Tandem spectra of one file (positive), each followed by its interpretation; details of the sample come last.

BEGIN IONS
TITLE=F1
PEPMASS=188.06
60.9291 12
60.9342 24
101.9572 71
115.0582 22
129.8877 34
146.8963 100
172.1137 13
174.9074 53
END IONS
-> Likely inorganic or metal-containing ion. This scan alone may not settle the call. RT 17.1 min.

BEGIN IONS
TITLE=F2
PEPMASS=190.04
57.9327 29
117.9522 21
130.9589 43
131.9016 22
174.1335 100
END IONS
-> Likely inorganic or metal-containing ion. This scan alone may not settle the call. RT 17.1 min.

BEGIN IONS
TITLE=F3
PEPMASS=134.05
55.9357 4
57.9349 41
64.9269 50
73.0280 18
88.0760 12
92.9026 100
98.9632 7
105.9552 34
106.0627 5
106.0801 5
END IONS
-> Likely inorganic or metal-containing ion. RT 17.1 min.

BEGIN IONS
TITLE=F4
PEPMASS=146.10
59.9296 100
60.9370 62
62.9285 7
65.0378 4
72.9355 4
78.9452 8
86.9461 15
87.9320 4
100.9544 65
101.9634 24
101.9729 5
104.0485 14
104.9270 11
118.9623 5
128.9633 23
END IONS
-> Likely inorganic or metal-containing ion. RT 17.1 min.

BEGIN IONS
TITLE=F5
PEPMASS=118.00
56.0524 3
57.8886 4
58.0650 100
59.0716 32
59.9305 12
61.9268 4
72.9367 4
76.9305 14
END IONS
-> Likely inorganic or metal-containing ion. This scan alone may not settle the call. RT 17.1 min.

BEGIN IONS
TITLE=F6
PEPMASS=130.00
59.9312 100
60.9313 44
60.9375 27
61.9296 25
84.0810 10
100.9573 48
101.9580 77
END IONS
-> Likely inorganic or metal-containing ion. RT 17.1 min.

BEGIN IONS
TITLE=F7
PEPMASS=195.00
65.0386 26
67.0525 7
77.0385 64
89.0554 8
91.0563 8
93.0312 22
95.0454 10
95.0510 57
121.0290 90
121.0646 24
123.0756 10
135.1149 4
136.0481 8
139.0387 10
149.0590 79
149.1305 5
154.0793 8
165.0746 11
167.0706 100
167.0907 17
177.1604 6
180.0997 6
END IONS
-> No annotation. RT 17.1 min.

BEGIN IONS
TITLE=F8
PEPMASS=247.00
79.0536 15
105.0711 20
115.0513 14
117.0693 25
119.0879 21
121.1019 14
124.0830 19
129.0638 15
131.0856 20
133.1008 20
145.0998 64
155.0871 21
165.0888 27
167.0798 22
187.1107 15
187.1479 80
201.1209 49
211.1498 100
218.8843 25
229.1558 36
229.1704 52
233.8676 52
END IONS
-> Likely inorganic or metal-containing ion. This scan alone may not settle the call. RT 17.1 min.

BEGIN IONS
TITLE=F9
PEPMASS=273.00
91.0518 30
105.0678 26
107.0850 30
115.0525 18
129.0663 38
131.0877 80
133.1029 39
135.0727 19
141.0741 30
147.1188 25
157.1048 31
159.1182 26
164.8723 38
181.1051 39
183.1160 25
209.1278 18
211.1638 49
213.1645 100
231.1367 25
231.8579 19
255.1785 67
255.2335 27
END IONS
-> Likely inorganic or metal-containing ion. This scan alone may not settle the call. RT 17.1 min.

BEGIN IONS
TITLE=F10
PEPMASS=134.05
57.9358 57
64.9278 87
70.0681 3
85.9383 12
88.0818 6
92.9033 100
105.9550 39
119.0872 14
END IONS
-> Likely inorganic or metal-containing ion. RT 17.1 min.

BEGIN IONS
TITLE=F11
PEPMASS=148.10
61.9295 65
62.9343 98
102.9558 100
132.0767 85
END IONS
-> Likely inorganic or metal-containing ion. This scan alone may not settle the call. RT 17.2 min.

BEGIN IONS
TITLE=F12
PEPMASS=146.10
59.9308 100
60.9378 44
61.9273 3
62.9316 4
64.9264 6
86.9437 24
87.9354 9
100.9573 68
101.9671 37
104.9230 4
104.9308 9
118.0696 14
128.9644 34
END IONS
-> Likely inorganic or metal-containing ion. RT 17.2 min.

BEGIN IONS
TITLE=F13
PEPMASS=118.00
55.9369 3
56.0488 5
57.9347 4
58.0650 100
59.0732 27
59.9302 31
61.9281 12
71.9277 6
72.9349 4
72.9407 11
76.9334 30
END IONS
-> Likely inorganic or metal-containing ion. This scan alone may not settle the call. RT 17.2 min.

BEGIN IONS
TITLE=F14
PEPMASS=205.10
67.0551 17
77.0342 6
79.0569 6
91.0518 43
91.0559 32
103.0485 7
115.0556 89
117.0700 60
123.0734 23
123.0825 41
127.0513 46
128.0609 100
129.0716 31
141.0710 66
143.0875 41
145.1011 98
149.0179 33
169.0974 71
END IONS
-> Fragments with one fitting formula: 117.0700 C9H9+. RT 17.2 min.

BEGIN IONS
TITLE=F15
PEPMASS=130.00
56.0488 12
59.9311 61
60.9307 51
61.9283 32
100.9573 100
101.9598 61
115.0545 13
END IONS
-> Likely inorganic or metal-containing ion. RT 17.2 min.

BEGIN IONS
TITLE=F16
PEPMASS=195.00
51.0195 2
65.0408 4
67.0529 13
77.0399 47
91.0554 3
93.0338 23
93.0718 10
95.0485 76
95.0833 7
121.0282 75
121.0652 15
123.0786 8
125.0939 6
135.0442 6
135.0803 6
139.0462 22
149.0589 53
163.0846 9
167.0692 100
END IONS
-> No annotation. RT 17.2 min.

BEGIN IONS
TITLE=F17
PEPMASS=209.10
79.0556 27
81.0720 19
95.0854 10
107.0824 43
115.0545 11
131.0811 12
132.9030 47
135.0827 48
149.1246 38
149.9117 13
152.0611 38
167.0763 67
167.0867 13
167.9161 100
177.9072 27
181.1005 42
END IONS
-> Likely inorganic or metal-containing ion. This scan alone may not settle the call. RT 17.2 min.

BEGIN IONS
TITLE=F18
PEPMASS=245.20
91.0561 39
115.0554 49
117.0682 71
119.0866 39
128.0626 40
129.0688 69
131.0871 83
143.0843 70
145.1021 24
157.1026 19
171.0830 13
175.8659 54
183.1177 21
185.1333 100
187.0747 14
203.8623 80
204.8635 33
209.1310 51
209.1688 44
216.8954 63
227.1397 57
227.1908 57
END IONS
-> Likely inorganic or metal-containing ion. This scan alone may not settle the call. RT 17.2 min.

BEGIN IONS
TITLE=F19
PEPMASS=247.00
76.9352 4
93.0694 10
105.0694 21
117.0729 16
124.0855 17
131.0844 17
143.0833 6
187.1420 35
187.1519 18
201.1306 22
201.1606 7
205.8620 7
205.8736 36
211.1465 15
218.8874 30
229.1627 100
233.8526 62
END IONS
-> Likely inorganic or metal-containing ion. This scan alone may not settle the call. RT 17.2 min.

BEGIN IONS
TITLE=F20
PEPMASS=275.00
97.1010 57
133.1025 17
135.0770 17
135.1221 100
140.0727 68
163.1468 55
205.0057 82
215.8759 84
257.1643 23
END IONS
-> Likely inorganic or metal-containing ion. This scan alone may not settle the call. RT 17.2 min.

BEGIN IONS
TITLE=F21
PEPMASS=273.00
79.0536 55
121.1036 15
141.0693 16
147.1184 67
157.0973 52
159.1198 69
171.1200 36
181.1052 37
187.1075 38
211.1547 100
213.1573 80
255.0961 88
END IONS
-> Likely inorganic or metal-containing ion. This scan alone may not settle the call. RT 17.2 min.

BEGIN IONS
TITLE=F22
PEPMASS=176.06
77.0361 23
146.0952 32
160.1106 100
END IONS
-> Likely inorganic or metal-containing ion. This scan alone may not settle the call. RT 17.2 min.

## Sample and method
Organism: Mus musculus
Acquired on: ABI Sciex 5600 TripleTOF
Treatment: none (chow diet)
Genotype: Ahr knockout (Ahr-/-)
Material: serum
Sample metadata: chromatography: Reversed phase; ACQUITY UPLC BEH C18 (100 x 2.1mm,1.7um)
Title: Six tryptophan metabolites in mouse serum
